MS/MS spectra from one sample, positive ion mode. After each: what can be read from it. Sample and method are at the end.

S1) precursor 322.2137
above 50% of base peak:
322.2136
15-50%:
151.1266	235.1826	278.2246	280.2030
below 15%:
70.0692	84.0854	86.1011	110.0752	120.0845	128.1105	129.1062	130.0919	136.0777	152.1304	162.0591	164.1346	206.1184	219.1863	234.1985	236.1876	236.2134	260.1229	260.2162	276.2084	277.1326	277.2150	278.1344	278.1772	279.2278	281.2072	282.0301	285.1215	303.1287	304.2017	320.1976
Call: Losses from the precursor: CO2 to 278.2246, CH2O2 to 276.2084. Retention time: 2.8 min.

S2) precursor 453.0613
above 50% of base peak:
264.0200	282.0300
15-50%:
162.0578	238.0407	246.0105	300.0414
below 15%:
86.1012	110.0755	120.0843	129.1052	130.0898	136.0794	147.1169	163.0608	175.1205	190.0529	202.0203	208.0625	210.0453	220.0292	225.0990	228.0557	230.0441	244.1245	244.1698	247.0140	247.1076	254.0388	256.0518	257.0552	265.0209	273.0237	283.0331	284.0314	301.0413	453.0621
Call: Formula candidates: C18H17N2O10S+, score 0.21. Retention time: 2.7 min.

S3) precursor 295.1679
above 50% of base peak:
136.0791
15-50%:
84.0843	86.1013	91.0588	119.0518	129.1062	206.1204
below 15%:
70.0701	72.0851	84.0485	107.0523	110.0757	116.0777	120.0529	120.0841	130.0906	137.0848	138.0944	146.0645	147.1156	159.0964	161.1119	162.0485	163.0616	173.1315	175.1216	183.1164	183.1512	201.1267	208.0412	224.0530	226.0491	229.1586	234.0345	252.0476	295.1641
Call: Ion formula C15H23N2O4+; adduct and structure open. Some main peaks are unassigned, so the spectrum may be mixed. Retention time: 2.9 min.

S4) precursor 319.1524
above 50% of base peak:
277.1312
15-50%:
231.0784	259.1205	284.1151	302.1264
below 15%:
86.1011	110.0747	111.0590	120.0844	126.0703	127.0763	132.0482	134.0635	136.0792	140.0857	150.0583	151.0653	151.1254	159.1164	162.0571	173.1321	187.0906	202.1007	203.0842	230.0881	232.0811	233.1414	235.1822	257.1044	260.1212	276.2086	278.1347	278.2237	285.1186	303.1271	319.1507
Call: Tentative composition C14H19N6O3+. A better scan would help confirm this. Retention time: 2.9 min.
Peak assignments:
m/z 151.1254 C9H15N2+
m/z 231.0784 C12H11N2O3+ (loss of C2H8N4)
m/z 233.1414 C12H17N4O+ (loss of C2H2N2O2)
m/z 259.1205 C13H15N4O2+ (loss of CH4N2O)
m/z 277.1312 C13H17N4O3+ (loss of CH2N2)
m/z 284.1151 C14H14N5O2+ (loss of H2O + NH3)
m/z 302.1264 C14H16N5O3+ (loss of NH3)
m/z 319.1507 C14H19N6O3+ (precursor)

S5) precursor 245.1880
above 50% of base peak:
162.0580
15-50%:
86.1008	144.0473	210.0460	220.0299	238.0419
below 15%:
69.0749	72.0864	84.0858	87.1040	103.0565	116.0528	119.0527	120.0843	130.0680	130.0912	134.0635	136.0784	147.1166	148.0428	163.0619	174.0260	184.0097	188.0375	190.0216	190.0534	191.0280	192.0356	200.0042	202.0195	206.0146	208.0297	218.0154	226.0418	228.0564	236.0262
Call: Ion formula C12H25N2O3+; adduct and structure open. A better scan would help confirm this. Some main peaks are unassigned, so the spectrum may be mixed. Retention time: 2.7 min.

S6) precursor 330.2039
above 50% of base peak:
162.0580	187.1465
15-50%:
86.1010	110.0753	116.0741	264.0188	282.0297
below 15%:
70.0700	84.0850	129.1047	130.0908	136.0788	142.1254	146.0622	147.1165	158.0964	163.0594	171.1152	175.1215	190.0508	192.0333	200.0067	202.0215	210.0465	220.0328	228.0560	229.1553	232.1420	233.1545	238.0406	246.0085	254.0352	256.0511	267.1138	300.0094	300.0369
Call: Tentative composition C15H28N3O5+. A better scan would help confirm this. Some main peaks are unassigned, so the spectrum may be mixed. Retention time: 2.8 min.

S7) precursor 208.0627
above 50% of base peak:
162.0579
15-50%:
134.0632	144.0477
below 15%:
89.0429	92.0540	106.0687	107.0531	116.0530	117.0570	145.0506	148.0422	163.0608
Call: C7H14NO4S+; most likely C7H13NO4S as [M+H]+. No structure assigned. Retention time: 2.6 min.

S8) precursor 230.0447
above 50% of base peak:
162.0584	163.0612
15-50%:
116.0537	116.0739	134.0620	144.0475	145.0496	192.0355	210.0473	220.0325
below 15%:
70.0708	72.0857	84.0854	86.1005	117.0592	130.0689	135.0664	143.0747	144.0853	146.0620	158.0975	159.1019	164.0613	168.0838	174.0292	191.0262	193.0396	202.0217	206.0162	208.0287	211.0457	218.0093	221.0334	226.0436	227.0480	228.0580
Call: C7H13NNaO4S+; most likely C7H13NO4S as [M+Na]+. No structure assigned. Class: Carboxylic acids and derivatives. Another ion of the same compound would help confirm this. Retention time: 2.7 min.
Peak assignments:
m/z 116.0537 C5H10NS+
m/z 135.0664 C5H11O4+ (loss of C2H2NNaS)
m/z 144.0475 C4H11NNaOS+ (loss of C3H2O3)
m/z 162.0584 C6H12NO2S+ (loss of CHNaO2)
m/z 192.0355 C6H10NO4S+ (loss of CH3Na)

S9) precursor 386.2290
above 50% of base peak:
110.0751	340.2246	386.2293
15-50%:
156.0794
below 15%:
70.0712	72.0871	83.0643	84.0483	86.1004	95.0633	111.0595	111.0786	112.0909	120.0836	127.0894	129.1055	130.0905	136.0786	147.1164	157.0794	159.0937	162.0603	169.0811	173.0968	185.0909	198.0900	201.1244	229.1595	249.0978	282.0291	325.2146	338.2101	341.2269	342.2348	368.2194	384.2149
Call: Tentative composition C18H32N3O6+. A better scan would help confirm this. Retention time: 2.8 min.
Peak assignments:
m/z 159.0937 C10H11N2+
m/z 198.0900 C8H12N3O3+
m/z 201.1244 C9H17N2O3+
m/z 229.1595 C16H21O+
m/z 325.2146 C17H29N2O4+ (loss of CH3NO2)
m/z 338.2101 C17H28N3O4+ (loss of CH4O2)
m/z 340.2246 C17H30N3O4+ (loss of CH2O2)
m/z 386.2293 C18H32N3O6+ (precursor)

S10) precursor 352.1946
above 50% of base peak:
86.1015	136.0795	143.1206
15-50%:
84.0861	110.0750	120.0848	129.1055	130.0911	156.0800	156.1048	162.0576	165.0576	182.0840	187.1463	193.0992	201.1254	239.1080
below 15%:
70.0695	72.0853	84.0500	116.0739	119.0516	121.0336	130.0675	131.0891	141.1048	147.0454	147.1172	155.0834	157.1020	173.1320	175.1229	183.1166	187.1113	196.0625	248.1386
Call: Unknown. Retention time: 2.9 min.

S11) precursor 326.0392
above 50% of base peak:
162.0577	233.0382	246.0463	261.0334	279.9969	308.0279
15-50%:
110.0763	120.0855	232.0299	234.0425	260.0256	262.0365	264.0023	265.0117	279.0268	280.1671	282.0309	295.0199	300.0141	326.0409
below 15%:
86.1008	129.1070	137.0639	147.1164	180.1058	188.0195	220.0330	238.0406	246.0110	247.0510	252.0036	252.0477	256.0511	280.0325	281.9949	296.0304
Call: Likely Urothion, CSc1c(C(O)CO)sc2nc3nc(N)[nH]c(=O)c3nc12 (C11H11N5O3S2, [M+H]+). Retention time: 2.8 min.
Candidates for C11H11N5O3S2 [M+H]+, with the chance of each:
Urothion, CSc1c(C(O)CO)sc2nc3nc(N)[nH]c(=O)c3nc12 78%
none of these 22%
Peak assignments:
m/z 162.0577 C9H8NO2+
m/z 232.0299 C9H6N5OS+ (loss of C2H6O2S)
m/z 238.0406 C8H8N5O2S+ (loss of C3H4OS)
m/z 246.0463 C10H8N5OS+ (loss of CH4O2S)
m/z 252.0036 C8H6N5OS2+ (loss of C3H6O2)
m/z 252.0477 C10H10N3O3S+ (loss of CH2N2S)
m/z 256.0511 C8H10N5O3S+ (loss of C3H2S)
m/z 260.0256 C10H6N5O2S+ (loss of CH6OS)
m/z 264.0023 C9H6N5OS2+ (piece *c1sc2nc3nc(N)[nH]c(=O)c3nc2c1SC)
m/z 279.9969 C9H6N5O2S2+ (loss of C2H6O)
m/z 296.0304 C10H10N5O2S2+ (loss of CH2O)
m/z 308.0279 C11H10N5O2S2+ (loss of H2O)
m/z 326.0409 C11H12N5O3S2+ (precursor)

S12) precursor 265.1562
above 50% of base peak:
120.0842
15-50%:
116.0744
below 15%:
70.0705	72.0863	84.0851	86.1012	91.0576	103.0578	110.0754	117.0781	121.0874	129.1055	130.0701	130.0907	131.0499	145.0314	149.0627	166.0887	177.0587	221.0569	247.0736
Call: C14H21N2O3+; most likely C14H20N2O3 as [M+H]+. No structure assigned. Some main peaks are unassigned, so the spectrum may be mixed. Retention time: 2.9 min.

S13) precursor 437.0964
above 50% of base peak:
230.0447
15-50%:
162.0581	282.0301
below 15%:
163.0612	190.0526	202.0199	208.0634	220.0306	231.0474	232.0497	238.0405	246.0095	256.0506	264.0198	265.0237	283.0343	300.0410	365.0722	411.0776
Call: Tentative composition C20H18N2NaO8+. Retention time: 2.7 min.
Peak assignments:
m/z 190.0526 C10H8NO3+
m/z 208.0634 C10H10NO4+

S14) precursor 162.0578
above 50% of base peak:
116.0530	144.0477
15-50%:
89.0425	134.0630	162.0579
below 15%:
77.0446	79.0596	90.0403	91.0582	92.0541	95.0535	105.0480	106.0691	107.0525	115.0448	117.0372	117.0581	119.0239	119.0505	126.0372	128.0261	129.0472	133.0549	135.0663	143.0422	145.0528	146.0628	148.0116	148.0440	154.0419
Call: C6H12NO2S+; most likely C6H11NO2S as [M+H]+. No structure assigned. A better scan would help confirm this. Retention time: 2.6 min.
Peak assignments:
m/z 89.0425 C4H9S+ (loss of C2H3NO2)
m/z 91.0582 C4H11S+ (loss of C2HNO2)
m/z 106.0691 C4H12NS+ (loss of C2O2)
m/z 107.0525 C4H11OS+ (loss of C2HNO)
m/z 116.0530 C5H10NS+ (loss of CH2O2)
m/z 144.0477 C6H10NOS+ (loss of H2O)
m/z 162.0579 C6H12NO2S+ (precursor)

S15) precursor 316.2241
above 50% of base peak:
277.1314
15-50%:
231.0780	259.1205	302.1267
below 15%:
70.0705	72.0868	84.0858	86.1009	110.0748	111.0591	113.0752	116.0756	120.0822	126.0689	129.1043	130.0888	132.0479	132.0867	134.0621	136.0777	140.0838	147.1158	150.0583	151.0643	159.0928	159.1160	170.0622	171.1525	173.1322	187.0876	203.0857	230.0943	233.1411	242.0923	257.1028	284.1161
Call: Tentative composition C15H30N3O4+. A better scan would help confirm this. Some main peaks are unassigned, so the spectrum may be mixed. Retention time: 2.9 min.

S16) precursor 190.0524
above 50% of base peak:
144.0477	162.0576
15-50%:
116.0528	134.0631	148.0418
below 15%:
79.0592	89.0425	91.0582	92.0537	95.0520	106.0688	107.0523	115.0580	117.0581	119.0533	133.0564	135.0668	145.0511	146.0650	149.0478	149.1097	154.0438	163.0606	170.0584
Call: Reads as metal adduct ion. Retention time: 2.6 min.

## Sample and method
Source: Mus musculus
Mass spectrometer: impact
Study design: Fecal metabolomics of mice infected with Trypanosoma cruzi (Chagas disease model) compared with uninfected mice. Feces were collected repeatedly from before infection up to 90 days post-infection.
Extract: 50% methanol
Method: LC-MS C18 positive ESI, maXis Impact
Time: day 49 post-infection
Material: feces
Health: healthy
Latitude and longitude as deposited: 32.84 N, 117.26 W
Infection phase: post
Treatment: uninfected control
